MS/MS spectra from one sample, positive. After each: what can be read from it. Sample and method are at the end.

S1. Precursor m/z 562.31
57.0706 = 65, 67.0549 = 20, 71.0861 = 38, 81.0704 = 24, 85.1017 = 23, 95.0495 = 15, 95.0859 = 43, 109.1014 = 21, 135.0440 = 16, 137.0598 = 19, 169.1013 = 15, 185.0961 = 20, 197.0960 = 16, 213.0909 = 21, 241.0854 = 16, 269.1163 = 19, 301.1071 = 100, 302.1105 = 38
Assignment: Low-mass fragments fit 169.1013 C13H13+, 109.1014 C8H13+, 95.0859 C7H11+, 95.0495 C6H7O+, 85.1017 C6H13+, 81.0704 C6H9+, 71.0861 C5H11+, 67.0549 C5H7+. Elutes at 381 s.

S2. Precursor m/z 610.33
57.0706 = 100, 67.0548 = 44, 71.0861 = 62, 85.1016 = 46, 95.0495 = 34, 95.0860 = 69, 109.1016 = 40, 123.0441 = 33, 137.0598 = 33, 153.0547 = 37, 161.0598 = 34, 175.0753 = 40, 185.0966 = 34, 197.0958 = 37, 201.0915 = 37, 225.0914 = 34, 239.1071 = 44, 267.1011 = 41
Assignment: Tentative composition C32H49O11+. What was isolated is the M+1 isotope of that ion. Elutes at 381 s.

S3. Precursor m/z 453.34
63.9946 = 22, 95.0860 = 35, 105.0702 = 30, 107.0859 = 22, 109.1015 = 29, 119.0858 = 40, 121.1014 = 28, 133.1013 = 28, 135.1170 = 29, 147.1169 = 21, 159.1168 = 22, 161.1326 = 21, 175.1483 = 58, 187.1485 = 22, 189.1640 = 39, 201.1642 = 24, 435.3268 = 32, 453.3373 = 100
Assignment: Low-mass fragments fit 161.1326 C12H17+, 159.1168 C12H15+, 147.1169 C11H15+, 135.1170 C10H15+, 133.1013 C10H13+, 121.1014 C9H13+, 119.0858 C9H11+, 109.1015 C8H13+, 107.0859 C8H11+, 105.0702 C8H9+, 95.0860 C7H11+. Elutes at 382 s.

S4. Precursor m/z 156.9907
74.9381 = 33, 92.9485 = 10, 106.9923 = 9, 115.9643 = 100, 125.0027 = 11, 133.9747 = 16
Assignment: Reads as inorganic or metal-containing ion. This scan alone may not settle the call. Elutes at 383 s.

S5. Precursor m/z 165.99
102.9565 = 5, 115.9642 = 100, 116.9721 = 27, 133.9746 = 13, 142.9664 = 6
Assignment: Reads as inorganic or metal-containing ion. Elutes at 383 s.

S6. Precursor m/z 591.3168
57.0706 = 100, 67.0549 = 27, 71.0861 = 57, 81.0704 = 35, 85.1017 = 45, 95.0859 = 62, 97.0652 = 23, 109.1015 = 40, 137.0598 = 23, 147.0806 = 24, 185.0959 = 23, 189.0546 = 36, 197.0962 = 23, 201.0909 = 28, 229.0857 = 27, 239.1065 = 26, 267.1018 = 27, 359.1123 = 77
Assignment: Low-mass fragments fit 109.1015 C8H13+, 97.0652 C6H9O+, 95.0859 C7H11+, 85.1017 C6H13+, 81.0704 C6H9+, 71.0861 C5H11+, 67.0549 C5H7+. Elutes at 384 s.

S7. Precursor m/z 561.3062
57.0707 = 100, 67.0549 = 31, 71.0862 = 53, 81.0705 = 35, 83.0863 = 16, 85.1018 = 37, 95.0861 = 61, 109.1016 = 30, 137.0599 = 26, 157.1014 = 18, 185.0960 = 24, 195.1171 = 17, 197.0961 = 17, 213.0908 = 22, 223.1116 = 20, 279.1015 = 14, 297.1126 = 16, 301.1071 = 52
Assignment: Low-mass fragments fit 157.1014 C12H13+, 109.1016 C8H13+, 95.0861 C7H11+, 85.1018 C6H13+, 83.0863 C6H11+, 81.0705 C6H9+, 71.0862 C5H11+, 67.0549 C5H7+. Elutes at 384 s.

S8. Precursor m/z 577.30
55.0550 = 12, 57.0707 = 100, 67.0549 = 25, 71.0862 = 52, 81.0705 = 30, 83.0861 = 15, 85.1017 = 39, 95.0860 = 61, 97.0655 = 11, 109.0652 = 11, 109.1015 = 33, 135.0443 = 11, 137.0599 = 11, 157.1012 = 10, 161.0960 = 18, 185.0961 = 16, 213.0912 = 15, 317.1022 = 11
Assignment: Low-mass fragments fit 157.1012 C12H13+, 109.1015 C8H13+, 109.0652 C7H9O+, 97.0655 C6H9O+, 95.0860 C7H11+, 85.1017 C6H13+, 83.0861 C6H11+, 81.0705 C6H9+, 71.0862 C5H11+, 67.0549 C5H7+. Elutes at 384 s.

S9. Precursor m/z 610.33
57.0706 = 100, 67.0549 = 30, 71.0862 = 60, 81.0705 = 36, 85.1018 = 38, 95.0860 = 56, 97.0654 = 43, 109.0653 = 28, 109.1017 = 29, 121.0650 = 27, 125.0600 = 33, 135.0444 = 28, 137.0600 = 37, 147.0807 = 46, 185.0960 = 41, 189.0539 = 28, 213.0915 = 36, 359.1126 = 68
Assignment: Likely formula C32H48O11 ([M+H]+, ion C32H49O11+). What was isolated is the M+1 isotope of that ion. Elutes at 384 s.

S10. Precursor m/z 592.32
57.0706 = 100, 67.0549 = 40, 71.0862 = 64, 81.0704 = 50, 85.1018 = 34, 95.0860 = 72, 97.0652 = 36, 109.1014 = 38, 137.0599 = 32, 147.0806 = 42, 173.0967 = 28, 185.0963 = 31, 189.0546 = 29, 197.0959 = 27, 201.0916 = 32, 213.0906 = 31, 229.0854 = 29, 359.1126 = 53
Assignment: Likely formula C32H46O10 ([M+H]+, ion C32H47O10+). What was isolated is the M+1 isotope of that ion. Elutes at 385 s.

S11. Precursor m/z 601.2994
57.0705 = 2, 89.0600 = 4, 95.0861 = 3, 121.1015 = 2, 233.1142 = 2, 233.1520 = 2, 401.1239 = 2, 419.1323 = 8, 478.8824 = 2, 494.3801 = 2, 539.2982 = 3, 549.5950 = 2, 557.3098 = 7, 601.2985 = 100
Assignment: Low-mass fragments fit 121.1015 C9H13+, 95.0861 C7H11+, 89.0600 C4H9O2+, 57.0705 C4H9+. Commonly read as 89.0600 (polyethylene glycol unit), though other structures fit. Elutes at 386 s.

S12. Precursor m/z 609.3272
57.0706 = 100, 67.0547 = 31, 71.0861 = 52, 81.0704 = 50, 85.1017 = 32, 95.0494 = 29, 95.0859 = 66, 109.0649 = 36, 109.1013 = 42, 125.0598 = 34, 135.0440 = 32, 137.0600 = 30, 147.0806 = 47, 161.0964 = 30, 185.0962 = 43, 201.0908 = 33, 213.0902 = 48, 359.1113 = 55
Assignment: Low-mass fragments fit 125.0598 C7H9O2+, 109.1013 C8H13+, 109.0649 C7H9O+, 95.0859 C7H11+, 95.0494 C6H7O+, 85.1017 C6H13+, 81.0704 C6H9+, 71.0861 C5H11+, 67.0547 C5H7+. Elutes at 387 s.

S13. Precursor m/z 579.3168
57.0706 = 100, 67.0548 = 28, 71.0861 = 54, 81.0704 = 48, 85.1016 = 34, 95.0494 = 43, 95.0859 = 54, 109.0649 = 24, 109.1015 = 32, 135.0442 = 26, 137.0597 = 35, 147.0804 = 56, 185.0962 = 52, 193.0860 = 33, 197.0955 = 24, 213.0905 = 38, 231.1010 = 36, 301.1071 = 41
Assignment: Low-mass fragments fit 109.1015 C8H13+, 109.0649 C7H9O+, 95.0859 C7H11+, 95.0494 C6H7O+, 85.1016 C6H13+, 81.0704 C6H9+, 71.0861 C5H11+, 67.0548 C5H7+, 57.0706 C4H9+. Elutes at 387 s.

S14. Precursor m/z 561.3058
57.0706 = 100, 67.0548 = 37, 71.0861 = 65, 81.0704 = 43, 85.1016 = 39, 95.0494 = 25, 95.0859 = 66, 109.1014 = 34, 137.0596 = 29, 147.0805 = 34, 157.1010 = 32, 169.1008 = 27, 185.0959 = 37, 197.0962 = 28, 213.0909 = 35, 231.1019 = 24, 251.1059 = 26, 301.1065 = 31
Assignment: Low-mass fragments fit 169.1008 C13H13+, 157.1010 C12H13+, 109.1014 C8H13+, 95.0859 C7H11+, 95.0494 C6H7O+, 85.1016 C6H13+, 81.0704 C6H9+, 71.0861 C5H11+, 67.0548 C5H7+, 57.0706 C4H9+. Elutes at 387 s.

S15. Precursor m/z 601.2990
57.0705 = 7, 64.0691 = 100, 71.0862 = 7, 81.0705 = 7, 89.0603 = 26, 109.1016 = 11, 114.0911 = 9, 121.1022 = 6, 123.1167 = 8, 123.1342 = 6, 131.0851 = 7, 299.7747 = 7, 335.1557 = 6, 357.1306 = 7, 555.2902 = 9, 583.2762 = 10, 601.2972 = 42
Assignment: Low-mass fragments fit 123.1167 C9H15+, 114.0911 C6H12NO+, 109.1016 C8H13+, 89.0603 C4H9O2+, 81.0705 C6H9+, 71.0862 C5H11+, 57.0705 C4H9+. Commonly read as 89.0603 (polyethylene glycol unit), though other structures fit. Elutes at 389 s.

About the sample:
Organism or sample type: Euphorbiaceae
MS platform: Q-Exactive Plus
Preparation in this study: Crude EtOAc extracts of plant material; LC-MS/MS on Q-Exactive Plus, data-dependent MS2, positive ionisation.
This injection: method: Q-Exactive Plus, ddMS2, positive mode; extract: ethyl acetate; material: plant crude extract; setting: New Caledonia
Title: New Caledonian Euphorbiaceae part2
